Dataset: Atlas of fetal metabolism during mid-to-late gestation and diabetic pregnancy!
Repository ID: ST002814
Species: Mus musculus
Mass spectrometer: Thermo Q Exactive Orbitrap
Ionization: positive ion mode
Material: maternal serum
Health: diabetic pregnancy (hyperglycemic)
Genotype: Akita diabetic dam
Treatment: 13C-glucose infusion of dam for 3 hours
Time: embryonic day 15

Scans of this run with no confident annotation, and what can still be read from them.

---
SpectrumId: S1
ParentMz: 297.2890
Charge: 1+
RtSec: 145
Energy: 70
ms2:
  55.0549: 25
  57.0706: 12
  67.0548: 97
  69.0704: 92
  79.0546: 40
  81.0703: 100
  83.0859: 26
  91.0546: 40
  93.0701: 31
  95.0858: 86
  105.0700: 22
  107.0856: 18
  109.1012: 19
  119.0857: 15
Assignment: Ion formula probably C18H37N2O+. Estimated probability 0.86.

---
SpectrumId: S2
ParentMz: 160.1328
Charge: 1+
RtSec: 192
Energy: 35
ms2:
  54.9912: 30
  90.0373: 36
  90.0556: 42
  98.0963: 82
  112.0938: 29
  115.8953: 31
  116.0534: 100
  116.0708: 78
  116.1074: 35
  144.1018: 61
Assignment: Peaks explained: 144.1018 C7H14NO2+, 116.1074 C6H14NO+, 116.0708 C5H10NO2+, 98.0963 C6H12N+, 90.0556 C3H8NO2+. Ion formula probably C8H18NO2+. Estimated probability 0.88.

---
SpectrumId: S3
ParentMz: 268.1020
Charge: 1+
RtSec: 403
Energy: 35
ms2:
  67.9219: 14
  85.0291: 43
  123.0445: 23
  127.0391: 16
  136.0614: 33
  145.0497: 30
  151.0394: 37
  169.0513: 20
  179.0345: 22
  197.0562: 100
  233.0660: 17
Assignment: Ion formula probably C9H18NO8+. This scan alone may not settle the call. Estimated probability 0.73.

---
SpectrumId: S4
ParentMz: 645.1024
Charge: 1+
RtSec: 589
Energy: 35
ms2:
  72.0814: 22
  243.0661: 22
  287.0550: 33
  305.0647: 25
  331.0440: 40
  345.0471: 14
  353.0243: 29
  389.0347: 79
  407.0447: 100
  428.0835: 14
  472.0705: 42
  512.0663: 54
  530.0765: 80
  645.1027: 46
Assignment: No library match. No confident formula. By mass alone: 72.0814 C4H10N+.

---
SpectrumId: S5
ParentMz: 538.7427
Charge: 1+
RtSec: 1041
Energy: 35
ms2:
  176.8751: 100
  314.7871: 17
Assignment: Reads as inorganic or metal-containing ion. Estimated probability 0.65.

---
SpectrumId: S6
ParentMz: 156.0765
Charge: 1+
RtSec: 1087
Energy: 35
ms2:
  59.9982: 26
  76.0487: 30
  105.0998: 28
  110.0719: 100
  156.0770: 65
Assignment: Ion C6H10N3O2+, likely [M+H]+ of C6H9N3O2; structure open. Estimated probability 0.77. The spectrum may be mixed.
Ranked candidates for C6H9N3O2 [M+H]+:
histidine, NC(Cc1c[nH]cn1)C(=O)O 0.38
Cc1ncc(N)n1CC(=O)O (in silico) 0.04
other 0.58
